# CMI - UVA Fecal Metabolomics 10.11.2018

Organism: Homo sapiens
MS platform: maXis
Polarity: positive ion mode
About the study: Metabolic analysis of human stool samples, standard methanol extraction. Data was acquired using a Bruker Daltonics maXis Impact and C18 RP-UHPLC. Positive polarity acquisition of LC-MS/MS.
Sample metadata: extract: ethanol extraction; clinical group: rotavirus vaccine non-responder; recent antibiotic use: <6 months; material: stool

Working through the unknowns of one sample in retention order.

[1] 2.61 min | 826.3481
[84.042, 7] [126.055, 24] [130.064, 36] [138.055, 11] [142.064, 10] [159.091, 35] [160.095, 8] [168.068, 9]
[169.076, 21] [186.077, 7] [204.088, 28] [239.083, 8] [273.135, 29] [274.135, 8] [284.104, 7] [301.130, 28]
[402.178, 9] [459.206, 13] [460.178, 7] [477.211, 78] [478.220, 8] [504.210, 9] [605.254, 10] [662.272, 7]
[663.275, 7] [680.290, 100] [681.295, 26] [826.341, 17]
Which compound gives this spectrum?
Mass differences fit C6H10O4 to 680.290. Fragments with one fitting formula: 159.091 C10H11N2+, 142.064 C10H8N+, 138.055 C7H8NO2+, 126.055 C6H8NO2+. Formula: undetermined. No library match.

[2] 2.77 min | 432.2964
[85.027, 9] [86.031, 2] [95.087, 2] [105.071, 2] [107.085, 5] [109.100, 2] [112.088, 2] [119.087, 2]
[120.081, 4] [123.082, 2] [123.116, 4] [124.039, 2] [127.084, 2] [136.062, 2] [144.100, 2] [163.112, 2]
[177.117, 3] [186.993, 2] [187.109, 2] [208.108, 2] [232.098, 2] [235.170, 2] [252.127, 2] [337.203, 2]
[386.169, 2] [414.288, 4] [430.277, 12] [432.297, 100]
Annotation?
Fragments with one fitting formula: 163.112 C11H15O+, 136.062 C5H6N5+, 124.039 C6H6NO2+, 123.116 C9H15+, 107.085 C8H11+. Formula: undetermined. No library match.

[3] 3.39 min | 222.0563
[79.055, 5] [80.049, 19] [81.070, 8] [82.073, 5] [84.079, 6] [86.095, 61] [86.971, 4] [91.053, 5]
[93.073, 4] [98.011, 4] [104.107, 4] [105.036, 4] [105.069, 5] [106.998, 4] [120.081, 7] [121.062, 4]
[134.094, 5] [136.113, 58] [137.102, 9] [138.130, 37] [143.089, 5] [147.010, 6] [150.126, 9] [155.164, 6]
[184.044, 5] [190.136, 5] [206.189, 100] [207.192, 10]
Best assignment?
Composition C9H13NNaO2S+; not identified further. Another ion of the same compound would help confirm this. Much of the strong signal is not assigned to this ion.
